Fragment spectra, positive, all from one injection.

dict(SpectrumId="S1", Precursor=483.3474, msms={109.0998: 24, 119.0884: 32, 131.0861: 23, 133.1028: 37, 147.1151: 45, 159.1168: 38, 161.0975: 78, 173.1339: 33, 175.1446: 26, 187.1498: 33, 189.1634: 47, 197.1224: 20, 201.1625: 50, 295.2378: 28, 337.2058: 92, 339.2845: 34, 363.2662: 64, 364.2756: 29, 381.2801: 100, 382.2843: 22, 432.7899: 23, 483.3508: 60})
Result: Tentative composition C31H47O4+. It comes off at 8.7 min.

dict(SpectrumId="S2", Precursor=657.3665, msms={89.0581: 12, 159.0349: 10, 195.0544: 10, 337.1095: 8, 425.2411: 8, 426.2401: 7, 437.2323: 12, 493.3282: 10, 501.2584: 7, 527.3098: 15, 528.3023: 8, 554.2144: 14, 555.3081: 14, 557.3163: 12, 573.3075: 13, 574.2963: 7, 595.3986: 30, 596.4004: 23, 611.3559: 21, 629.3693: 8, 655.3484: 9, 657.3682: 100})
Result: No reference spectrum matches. Formula: undetermined. Precursor loses CO to 629.3693. It comes off at 8.8 min.

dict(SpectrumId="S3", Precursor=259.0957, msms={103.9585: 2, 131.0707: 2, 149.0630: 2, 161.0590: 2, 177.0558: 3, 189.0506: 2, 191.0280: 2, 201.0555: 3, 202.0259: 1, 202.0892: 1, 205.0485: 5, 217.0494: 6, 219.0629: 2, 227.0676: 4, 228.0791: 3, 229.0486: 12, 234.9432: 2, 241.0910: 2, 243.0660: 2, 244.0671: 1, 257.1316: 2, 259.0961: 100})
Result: C15H15O4+; most likely C15H14O4 as [M+H]+. No structure assigned. Estimated probability 0.78. It comes off at 8.8 min.
Chance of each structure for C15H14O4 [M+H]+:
  0.09 5-Methoxyseselin, COc1cc2c(c3oc(=O)ccc13)C=CC(C)(C)O2
  0.07 5-hydroxy-2,2,8-trimethylpyrano[2,3-f]chromen-10-one, Cc1cc(=O)c2c3c(c(O)cc2o1)C=CC(C)(C)O3
  0.04 Alloptaeroxylin, Cc1cc(=O)c2c(O)cc3c(c2o1)C=CC(C)(C)O3
  0.80 other
Peak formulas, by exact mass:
  161.0590: C10H9O2+ (loss of C5H6O2)
  177.0558: C10H9O3+ (loss of C5H6O)
  201.0555: C12H9O3+ (loss of C3H6O)
  205.0485: C11H9O4+ (loss of C4H6)
  217.0494: C12H9O4+ (loss of C3H6)
  219.0629: C12H11O4+ (loss of C3H4)
  229.0486: C13H9O4+ (loss of C2H6)
  243.0660: C14H11O4+ (loss of CH4)
  259.0961: C15H15O4+ precursor

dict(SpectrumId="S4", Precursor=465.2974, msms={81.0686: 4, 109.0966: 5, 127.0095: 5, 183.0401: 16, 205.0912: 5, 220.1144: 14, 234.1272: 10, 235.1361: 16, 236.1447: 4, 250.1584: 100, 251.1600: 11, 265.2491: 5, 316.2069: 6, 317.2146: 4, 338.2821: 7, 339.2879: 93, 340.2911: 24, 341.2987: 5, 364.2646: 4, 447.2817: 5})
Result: Composition C23H46O7P+; not identified further. This scan alone may not settle the call. It comes off at 8.8 min.

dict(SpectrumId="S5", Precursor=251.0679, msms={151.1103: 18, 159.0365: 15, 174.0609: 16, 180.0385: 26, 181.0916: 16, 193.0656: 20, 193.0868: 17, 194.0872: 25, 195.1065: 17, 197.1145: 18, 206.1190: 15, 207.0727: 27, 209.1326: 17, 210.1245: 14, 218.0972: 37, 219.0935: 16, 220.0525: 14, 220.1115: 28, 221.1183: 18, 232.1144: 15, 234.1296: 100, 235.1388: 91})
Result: Tentative composition C14H12NaO3+. Another ion of the same compound would help confirm this. Much of the strong signal is not assigned to this ion. It comes off at 8.8 min.

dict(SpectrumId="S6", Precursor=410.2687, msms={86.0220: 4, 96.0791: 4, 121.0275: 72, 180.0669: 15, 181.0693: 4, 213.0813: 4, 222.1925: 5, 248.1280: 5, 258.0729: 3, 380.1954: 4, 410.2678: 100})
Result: Tentative composition C26H36NO3+. This scan alone may not settle the call. Estimated probability 0.79. It comes off at 8.9 min.
Peak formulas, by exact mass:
  121.0275: C7H5O2+
  248.1280: C14H18NO3+
  410.2678: C26H36NO3+ precursor

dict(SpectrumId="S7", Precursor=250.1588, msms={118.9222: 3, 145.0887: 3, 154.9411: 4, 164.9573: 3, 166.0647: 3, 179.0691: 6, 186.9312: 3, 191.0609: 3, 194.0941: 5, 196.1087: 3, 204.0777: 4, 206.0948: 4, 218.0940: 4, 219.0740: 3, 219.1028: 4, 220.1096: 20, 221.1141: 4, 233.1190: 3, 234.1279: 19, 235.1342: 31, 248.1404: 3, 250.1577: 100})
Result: C18H20N+; most likely C18H19N as [M+H]+. No structure assigned. It comes off at 8.9 min.

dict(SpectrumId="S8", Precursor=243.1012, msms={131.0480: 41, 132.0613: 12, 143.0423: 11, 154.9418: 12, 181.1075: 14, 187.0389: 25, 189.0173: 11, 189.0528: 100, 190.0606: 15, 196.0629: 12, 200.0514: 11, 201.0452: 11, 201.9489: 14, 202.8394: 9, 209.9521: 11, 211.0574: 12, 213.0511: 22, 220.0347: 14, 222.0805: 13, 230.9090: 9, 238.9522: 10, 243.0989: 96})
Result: Tentative composition C15H15O3+. It comes off at 8.9 min.

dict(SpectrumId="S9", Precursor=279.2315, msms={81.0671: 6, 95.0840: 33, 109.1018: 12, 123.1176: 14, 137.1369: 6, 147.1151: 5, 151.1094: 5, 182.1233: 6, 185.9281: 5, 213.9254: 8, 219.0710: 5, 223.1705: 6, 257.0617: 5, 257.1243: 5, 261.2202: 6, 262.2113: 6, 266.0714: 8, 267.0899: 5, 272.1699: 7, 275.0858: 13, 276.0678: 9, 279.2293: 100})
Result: Composition C18H31O2+; not identified further. It comes off at 8.9 min.

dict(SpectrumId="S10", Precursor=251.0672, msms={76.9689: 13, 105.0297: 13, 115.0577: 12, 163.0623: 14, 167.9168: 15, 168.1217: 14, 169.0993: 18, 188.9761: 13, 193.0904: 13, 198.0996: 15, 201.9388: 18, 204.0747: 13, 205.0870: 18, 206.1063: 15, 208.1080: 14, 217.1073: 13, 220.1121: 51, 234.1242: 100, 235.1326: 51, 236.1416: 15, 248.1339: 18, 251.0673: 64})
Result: Composition C14H12NaO3+; not identified further. Another ion of the same compound would help confirm this. It comes off at 9.0 min.

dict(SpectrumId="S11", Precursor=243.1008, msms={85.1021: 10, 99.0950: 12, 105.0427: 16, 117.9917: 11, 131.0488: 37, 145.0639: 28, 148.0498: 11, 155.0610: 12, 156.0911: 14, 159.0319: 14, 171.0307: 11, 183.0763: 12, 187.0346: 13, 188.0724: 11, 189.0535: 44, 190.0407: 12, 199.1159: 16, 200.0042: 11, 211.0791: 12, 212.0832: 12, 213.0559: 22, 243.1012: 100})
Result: Tentative composition C15H15O3+. It comes off at 9.0 min.

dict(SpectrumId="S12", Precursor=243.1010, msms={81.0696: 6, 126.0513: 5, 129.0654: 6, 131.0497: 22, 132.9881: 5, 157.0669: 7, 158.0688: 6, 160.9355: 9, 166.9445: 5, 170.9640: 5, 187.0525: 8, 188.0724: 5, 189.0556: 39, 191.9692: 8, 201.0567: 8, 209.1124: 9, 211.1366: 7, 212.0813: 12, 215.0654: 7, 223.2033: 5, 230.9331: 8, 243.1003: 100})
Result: Tentative composition C15H15O3+. It comes off at 9.0 min.

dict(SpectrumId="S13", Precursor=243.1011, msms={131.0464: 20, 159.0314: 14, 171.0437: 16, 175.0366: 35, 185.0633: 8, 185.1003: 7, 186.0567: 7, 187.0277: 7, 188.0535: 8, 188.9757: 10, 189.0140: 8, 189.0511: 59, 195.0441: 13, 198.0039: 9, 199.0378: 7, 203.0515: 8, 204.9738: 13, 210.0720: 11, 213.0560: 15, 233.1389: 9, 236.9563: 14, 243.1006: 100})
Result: Composition C15H15O3+; not identified further. This scan alone may not settle the call. Much of the strong signal is not assigned to this ion. It comes off at 9.0 min.

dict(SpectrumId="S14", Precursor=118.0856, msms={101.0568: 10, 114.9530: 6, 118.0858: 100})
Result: Composition C5H12NO2+; not identified further. It comes off at 9.0 min.

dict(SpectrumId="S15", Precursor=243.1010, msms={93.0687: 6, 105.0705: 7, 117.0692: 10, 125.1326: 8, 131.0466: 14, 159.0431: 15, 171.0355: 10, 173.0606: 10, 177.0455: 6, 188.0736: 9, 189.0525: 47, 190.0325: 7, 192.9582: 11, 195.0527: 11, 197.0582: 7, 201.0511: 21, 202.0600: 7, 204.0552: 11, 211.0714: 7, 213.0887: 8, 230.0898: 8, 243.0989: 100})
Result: Composition C15H15O3+; not identified further. It comes off at 9.0 min.

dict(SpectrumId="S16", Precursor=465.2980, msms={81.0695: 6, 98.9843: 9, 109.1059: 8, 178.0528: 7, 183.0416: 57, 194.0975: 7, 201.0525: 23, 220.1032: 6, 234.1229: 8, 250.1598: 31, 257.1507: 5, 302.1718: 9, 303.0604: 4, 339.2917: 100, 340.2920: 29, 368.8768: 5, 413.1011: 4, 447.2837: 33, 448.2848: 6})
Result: C23H46O7P+; most likely C23H45O7P as [M+H]+. No structure assigned. Estimated probability 0.77. It comes off at 9.1 min.
Chance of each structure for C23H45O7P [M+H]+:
  0.30 CCCCCCCCC=CCCCCCCCC(=O)OCC(O)COP(=O)(O)OCC
  0.27 CCCCCCCCC=CCCCCCCCC(=O)OCC(O)COP(=O)(OC)OC
  0.43 other
Peak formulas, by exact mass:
  81.0695: C6H9+
  98.9843: H4O4P+
  183.0416: C5H12O5P+
  201.0525: C5H14O6P+
  257.1507: C10H26O5P+
  339.2917: C21H39O3+
  447.2837: C23H44O6P+ (loss of H2O)

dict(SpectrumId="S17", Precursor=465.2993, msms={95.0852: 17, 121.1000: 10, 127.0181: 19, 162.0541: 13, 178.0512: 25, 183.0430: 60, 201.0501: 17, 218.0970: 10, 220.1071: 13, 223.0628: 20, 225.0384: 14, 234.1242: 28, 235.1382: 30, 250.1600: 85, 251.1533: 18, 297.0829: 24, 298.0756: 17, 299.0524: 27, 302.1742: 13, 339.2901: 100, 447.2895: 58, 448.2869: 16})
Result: Tentative composition C23H46O7P+. This scan alone may not settle the call. It comes off at 9.1 min.

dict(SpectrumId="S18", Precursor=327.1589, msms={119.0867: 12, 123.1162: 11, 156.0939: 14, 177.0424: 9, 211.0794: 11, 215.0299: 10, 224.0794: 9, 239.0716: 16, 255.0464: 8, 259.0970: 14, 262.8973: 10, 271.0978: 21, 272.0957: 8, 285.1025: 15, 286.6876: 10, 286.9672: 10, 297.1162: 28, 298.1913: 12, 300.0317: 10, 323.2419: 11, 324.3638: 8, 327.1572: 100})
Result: Tentative composition C20H23O4+. It comes off at 9.1 min.

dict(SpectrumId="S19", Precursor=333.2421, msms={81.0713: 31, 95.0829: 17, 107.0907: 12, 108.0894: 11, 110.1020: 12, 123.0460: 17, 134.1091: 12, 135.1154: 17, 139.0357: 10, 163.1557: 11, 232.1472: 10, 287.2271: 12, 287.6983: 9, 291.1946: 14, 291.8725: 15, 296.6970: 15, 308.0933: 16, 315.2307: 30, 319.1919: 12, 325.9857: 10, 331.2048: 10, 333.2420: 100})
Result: Composition C21H33O3+; not identified further. It comes off at 9.1 min.

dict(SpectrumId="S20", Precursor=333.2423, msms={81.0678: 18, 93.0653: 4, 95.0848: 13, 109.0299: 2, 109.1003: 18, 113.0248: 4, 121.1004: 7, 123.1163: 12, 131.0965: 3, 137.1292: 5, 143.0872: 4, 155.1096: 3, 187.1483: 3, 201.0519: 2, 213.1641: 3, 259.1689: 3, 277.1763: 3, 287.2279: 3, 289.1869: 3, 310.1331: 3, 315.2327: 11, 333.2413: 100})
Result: Composition C21H33O3+; not identified further. It comes off at 9.1 min.

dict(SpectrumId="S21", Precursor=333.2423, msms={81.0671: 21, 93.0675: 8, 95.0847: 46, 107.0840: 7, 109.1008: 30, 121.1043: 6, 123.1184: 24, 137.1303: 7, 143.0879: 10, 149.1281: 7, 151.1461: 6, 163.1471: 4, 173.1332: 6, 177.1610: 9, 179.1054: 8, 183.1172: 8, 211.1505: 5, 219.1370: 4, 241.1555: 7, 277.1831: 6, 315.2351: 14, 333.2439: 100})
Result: Composition C21H33O3+; not identified further. This scan alone may not settle the call. It comes off at 9.2 min.

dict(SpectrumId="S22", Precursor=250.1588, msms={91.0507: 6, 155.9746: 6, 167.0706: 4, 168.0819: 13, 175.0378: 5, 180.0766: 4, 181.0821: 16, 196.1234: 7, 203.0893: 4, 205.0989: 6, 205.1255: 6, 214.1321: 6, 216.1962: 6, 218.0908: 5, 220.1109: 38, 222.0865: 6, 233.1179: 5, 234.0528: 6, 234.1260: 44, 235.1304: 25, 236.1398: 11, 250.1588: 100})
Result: C18H20N+; most likely C18H19N as [M+H]+. No structure assigned. It comes off at 9.2 min.

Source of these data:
Species: Citrus sinensis
MS platform: maXis 4G
Preparation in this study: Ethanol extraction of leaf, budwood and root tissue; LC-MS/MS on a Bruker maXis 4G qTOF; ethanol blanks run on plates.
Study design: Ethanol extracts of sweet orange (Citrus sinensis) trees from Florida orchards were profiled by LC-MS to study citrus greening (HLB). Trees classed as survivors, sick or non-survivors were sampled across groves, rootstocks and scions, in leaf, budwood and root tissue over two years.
Disease rating: 4
Material: Roots
Health: Sick
Setting: orchard grove
Strain: Ruby Red scion
Genotype: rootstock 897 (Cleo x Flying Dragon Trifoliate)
Extract: ethanol
Project: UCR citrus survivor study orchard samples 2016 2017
